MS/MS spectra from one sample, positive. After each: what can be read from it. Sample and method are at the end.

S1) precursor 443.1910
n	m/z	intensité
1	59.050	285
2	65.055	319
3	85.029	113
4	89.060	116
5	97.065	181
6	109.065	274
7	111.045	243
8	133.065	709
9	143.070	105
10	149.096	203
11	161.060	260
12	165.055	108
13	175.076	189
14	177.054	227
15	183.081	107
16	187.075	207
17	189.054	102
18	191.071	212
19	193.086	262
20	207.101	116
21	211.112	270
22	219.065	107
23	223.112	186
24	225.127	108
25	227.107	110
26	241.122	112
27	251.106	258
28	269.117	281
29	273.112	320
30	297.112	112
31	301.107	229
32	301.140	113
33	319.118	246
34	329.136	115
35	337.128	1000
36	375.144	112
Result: Fragments with one fitting formula: 149.096 C10H13O+, 143.070 C7H11O3+, 111.045 C6H7O2+, 109.065 C7H9O+, 97.065 C6H9O+, 89.060 C4H9O2+, 85.029 C4H5O2+. Observed at 99 s.

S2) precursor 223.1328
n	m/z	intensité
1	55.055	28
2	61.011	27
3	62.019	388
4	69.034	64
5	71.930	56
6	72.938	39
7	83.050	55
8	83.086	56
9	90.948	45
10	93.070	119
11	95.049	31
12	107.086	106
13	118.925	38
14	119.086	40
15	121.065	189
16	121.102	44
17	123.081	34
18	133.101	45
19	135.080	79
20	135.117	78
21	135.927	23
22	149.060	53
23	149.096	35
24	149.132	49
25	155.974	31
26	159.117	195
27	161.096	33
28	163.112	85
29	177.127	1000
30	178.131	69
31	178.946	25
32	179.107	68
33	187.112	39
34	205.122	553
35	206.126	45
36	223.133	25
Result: Fragments with one fitting formula: 163.112 C11H15O+, 159.117 C12H15+, 135.117 C10H15+, 135.080 C9H11O+, 121.065 C8H9O+, 107.086 C8H11+, 93.070 C7H9+, 83.086 C6H11+, 83.050 C5H7O+, 69.034 C4H5O+. Observed at 99 s.

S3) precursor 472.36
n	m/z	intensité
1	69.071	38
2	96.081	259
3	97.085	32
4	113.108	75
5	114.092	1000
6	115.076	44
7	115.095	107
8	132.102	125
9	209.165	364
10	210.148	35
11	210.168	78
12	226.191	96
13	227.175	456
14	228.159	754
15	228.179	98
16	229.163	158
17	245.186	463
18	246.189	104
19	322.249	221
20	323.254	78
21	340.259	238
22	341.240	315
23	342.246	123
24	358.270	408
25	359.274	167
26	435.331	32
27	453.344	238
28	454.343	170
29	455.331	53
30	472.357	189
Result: Fragments with one fitting formula: 132.102 C6H14NO2+, 114.092 C6H12NO+, 113.108 C6H13N2+, 96.081 C6H10N+. Observed at 101 s.

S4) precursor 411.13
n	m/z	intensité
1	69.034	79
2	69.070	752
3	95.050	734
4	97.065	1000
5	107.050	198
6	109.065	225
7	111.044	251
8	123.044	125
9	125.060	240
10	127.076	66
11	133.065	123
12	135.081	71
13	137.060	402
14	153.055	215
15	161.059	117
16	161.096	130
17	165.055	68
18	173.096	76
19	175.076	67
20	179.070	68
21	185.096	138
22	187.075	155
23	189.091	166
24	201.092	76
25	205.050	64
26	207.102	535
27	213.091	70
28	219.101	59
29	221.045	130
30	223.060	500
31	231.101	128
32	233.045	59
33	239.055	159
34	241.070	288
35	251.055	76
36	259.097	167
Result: Fragments with one fitting formula: 153.055 C8H9O3+, 135.081 C9H11O+, 127.076 C7H11O2+, 125.060 C7H9O2+, 123.044 C7H7O2+, 111.044 C6H7O2+, 109.065 C7H9O+, 107.050 C7H7O+, 97.065 C6H9O+, 95.050 C6H7O+, 69.070 C5H9+, 69.034 C4H5O+. Observed at 102 s.

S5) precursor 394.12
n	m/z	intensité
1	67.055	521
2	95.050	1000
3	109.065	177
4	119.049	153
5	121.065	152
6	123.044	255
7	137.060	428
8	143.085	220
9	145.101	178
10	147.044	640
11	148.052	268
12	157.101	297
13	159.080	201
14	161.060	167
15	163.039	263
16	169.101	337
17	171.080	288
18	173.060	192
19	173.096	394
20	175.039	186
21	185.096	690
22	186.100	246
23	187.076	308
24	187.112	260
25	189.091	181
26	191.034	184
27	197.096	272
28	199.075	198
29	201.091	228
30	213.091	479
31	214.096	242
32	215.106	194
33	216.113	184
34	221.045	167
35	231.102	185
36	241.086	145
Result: Reads as calcium adduct ion (CaC14H28NO7S+). Confidence 0.52. Observed at 102 s.

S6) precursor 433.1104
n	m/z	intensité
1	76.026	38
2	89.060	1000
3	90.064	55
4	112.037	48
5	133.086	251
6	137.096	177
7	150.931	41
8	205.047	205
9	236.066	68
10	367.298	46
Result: Fragments with one fitting formula: 137.096 C9H13O+, 89.060 C4H9O2+. Commonly read as 89.060 (polyethylene glycol unit), though other structures fit. Observed at 102 s.

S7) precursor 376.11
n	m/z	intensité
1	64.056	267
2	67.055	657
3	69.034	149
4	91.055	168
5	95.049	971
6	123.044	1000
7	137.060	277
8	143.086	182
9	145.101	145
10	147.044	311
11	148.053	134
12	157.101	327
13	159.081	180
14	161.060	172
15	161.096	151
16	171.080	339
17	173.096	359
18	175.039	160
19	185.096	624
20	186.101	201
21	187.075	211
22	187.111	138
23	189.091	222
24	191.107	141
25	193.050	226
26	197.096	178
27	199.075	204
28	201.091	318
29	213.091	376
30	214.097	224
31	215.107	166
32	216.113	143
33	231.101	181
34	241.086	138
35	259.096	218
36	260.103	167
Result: Tentative composition C19H19O8+. The selected precursor is its M+1 isotope peak. Confidence 0.74. Observed at 103 s.

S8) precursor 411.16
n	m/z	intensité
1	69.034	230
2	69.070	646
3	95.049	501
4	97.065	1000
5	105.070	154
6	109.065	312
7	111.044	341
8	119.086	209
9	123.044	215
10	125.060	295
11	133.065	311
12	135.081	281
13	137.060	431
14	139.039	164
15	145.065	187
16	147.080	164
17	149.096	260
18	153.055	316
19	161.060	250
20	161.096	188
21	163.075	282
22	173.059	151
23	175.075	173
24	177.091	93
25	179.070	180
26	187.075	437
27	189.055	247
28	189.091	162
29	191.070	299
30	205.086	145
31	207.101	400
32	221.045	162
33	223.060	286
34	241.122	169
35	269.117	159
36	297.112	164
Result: Fragments with one fitting formula: 153.055 C8H9O3+, 149.096 C10H13O+, 139.039 C7H7O3+, 135.081 C9H11O+, 125.060 C7H9O2+, 123.044 C7H7O2+, 119.086 C9H11+, 111.044 C6H7O2+, 109.065 C7H9O+, 105.070 C8H9+, 97.065 C6H9O+, 95.049 C6H7O+, 69.070 C5H9+, 69.034 C4H5O+. Observed at 103 s.

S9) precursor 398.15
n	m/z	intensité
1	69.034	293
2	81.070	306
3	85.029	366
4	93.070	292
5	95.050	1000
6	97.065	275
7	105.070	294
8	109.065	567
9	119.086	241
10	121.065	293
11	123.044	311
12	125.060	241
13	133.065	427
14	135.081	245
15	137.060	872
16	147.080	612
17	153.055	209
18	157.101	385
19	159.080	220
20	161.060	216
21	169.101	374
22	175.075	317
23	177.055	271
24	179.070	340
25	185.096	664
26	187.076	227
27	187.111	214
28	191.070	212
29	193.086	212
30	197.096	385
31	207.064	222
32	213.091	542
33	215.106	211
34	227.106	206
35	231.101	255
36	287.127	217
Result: Fragments with one fitting formula: 157.101 C12H13+, 153.055 C8H9O3+, 135.081 C9H11O+, 125.060 C7H9O2+, 123.044 C7H7O2+, 121.065 C8H9O+, 119.086 C9H11+, 109.065 C7H9O+, 105.070 C8H9+, 97.065 C6H9O+, 95.050 C6H7O+, 93.070 C7H9+, 85.029 C4H5O2+, 81.070 C6H9+, 69.034 C4H5O+. Observed at 103 s.

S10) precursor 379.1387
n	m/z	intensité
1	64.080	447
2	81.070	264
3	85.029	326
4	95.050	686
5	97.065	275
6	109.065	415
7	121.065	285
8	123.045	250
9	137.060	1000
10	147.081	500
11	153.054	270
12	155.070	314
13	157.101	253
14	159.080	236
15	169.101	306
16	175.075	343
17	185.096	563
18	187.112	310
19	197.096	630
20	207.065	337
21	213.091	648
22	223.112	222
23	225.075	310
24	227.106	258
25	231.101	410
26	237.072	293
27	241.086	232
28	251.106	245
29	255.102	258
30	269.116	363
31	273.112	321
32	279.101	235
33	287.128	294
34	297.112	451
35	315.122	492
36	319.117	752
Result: Fragments with one fitting formula: 169.101 C13H13+, 157.101 C12H13+, 155.070 C8H11O3+, 123.045 C7H7O2+, 121.065 C8H9O+, 109.065 C7H9O+, 97.065 C6H9O+, 95.050 C6H7O+, 85.029 C4H5O2+, 81.070 C6H9+. Observed at 104 s.

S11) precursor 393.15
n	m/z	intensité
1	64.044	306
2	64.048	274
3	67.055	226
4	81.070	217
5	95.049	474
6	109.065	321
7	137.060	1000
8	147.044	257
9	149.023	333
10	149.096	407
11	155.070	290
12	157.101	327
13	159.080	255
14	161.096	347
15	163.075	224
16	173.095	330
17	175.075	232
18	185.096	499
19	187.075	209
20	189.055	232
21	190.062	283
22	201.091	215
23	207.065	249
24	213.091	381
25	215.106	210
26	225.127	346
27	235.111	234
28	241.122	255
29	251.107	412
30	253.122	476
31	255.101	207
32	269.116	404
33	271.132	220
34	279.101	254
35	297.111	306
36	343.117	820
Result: Reads as calcium adduct ion (CaC15H31NO6S+). Confidence 0.58. Observed at 104 s.

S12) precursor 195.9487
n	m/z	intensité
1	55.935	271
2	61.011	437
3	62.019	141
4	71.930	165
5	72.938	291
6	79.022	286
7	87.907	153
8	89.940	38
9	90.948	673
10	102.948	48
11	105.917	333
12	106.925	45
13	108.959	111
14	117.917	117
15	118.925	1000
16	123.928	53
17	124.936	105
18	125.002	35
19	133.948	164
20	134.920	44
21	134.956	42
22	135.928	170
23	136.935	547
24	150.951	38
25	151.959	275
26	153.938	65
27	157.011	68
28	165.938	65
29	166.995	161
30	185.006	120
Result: Reads as inorganic or metal-containing ion. Confidence 0.80. Observed at 104 s.

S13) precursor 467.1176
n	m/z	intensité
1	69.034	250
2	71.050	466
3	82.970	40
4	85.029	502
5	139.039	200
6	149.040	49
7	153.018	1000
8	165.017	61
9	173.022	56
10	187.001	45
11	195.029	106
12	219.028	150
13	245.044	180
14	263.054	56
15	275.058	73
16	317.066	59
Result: Fragments with one fitting formula: 139.039 C7H7O3+, 85.029 C4H5O2+, 71.050 C4H7O+, 69.034 C4H5O+. Observed at 105 s.

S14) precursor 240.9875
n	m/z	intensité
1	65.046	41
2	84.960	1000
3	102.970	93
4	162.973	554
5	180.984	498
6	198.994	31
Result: Reads as inorganic or metal-containing ion. Confidence 0.80. Observed at 106 s.

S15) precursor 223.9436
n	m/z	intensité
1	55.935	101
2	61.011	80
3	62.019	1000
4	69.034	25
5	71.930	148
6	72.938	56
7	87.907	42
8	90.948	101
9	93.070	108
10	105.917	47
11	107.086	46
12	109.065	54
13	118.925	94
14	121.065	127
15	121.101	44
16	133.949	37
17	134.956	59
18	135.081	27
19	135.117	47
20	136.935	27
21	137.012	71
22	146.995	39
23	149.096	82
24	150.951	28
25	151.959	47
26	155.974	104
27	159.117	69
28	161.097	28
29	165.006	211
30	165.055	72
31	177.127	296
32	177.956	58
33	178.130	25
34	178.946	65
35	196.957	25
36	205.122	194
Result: Reads as inorganic or metal-containing ion. Confidence 0.80. Observed at 106 s.

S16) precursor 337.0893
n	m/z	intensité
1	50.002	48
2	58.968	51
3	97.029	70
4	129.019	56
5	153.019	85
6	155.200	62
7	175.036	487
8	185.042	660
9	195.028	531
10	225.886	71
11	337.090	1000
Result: Fragments with one fitting formula: 97.029 C5H5O2+. Observed at 106 s.

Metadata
Source: Euphorbiaceae
Mass spectrometer: Q-Exactive Plus
Preparation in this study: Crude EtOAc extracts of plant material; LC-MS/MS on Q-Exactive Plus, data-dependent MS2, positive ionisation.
Method: Q-Exactive Plus, ddMS2, positive mode
Extract: ethyl acetate
Material: plant crude extract
Setting: New Caledonia
Title: New Caledonian Euphorbiaceae part2
